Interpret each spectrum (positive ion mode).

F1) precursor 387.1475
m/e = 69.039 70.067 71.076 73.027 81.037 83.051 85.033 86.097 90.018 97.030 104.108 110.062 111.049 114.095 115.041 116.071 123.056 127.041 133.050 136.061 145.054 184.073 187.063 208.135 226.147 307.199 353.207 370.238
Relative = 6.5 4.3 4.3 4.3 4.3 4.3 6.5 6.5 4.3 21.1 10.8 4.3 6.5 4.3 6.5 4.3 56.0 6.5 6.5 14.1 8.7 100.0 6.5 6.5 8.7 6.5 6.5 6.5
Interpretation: Precursor loses C8H13NO5 to 184.073. By mass alone: 104.108 C5H14NO+, 86.097 C5H12N+. Formula: undetermined. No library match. Elutes at 370 s.

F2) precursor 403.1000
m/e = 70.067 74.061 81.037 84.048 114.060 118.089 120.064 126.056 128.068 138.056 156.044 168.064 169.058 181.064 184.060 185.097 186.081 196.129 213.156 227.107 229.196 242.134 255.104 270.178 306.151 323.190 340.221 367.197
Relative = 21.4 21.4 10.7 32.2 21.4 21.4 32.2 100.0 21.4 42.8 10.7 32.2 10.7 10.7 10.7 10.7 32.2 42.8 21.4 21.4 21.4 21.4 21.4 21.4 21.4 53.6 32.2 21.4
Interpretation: By mass alone: 74.061 C3H8NO+, 70.067 C4H8N+. Possible markers: 70.067 (proline immonium). Formula: undetermined. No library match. Elutes at 371 s.

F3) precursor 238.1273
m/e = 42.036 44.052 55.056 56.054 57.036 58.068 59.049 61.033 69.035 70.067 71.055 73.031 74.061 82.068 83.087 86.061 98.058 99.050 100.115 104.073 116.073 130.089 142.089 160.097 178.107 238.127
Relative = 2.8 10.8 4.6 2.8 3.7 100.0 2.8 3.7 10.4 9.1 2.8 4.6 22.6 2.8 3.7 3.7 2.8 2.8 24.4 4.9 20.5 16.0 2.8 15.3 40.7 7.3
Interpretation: Precursor loses C2H4O2 to 178.107. By mass alone: 74.061 C3H8NO+, 70.067 C4H8N+, 69.035 C4H5O+. Formula: undetermined. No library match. Elutes at 372 s.

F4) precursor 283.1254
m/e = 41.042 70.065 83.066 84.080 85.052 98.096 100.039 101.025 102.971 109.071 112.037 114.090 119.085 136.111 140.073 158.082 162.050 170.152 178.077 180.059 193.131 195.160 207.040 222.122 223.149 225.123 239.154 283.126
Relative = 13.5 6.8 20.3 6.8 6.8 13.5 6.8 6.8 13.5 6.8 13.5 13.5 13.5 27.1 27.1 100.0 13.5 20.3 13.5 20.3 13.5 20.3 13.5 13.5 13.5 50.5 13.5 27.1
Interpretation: Ion C11H20N2NaO5+, likely [M+Na]+ of C11H20N2O5; structure open. This ion alone may not settle the call. (p = 0.83). Elutes at 372 s.
Peak assignments: 283.126 = C11H20N2NaO5+ (precursor); 225.123 = C9H18N2NaO3+ loss of C2H2O2; 193.131 = C9H18N2NaO+ loss of C2H2O4; 158.082 = C7H12NO3+; 140.073 = C7H10NO2+; 136.111 = C7H15NNa+; 112.037 = C3H7NNaO2+; 101.025 = C4H5O3+; 98.096 = C6H12N+; 84.080 = C5H10N+; 70.065 = C4H8N+

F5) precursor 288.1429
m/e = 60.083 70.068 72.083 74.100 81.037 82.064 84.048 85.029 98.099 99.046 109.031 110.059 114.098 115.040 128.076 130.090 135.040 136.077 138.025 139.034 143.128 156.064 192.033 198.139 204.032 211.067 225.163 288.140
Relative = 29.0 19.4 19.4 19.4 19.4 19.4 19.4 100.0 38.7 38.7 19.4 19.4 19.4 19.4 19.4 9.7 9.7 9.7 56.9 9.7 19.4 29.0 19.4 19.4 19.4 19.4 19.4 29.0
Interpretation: By mass alone: 72.083 C4H10N+. Formula: undetermined. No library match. Elutes at 372 s.

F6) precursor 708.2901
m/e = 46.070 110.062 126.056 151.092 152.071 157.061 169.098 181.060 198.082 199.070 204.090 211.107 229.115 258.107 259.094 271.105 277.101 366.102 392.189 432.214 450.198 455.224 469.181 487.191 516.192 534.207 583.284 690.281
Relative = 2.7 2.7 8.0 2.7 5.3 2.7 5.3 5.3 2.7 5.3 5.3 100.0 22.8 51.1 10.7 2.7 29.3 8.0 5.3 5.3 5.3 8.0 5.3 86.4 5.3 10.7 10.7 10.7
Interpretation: Ranked ion formulas (unconfirmed): C40H42N3O9+ (94% of fragment height). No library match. Elutes at 372 s.

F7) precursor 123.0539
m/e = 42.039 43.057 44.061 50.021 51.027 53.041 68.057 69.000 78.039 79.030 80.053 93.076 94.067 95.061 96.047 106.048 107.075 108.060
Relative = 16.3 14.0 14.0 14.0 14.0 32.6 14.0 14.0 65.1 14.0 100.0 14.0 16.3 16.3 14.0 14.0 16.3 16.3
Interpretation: Ion C6H7N2O+, likely [M+H]+ of C6H6N2O; structure open. Some main peaks are unassigned, so the spectrum may be mixed. Elutes at 372 s.

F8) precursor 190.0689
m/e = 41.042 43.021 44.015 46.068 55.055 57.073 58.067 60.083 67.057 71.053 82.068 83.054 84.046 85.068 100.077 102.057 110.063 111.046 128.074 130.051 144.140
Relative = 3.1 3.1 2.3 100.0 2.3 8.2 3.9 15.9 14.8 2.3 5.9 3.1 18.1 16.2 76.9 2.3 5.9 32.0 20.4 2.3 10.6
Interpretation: Formula: undetermined. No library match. Elutes at 372 s.

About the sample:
Organism: Haliotis discus hannai
MS platform: ABI Sciex 5600 TripleTOF
Sample: treatment: 31 °C acute heat for 3 hours; method: positive ion mode, HILIC; acclimation: 30 °C for 62 days; material: hepatopancreas; chromatography: HILIC; Acquity UPLC BEH Amide (100 x 2.1mm, 1.7µm); heat exposure: group H exposure to 31°C for 3hours
Title: Metabolomics Adaptation of Juvenile Pacific Abalone Haliotis discus hannai to Heat Stress
Accession: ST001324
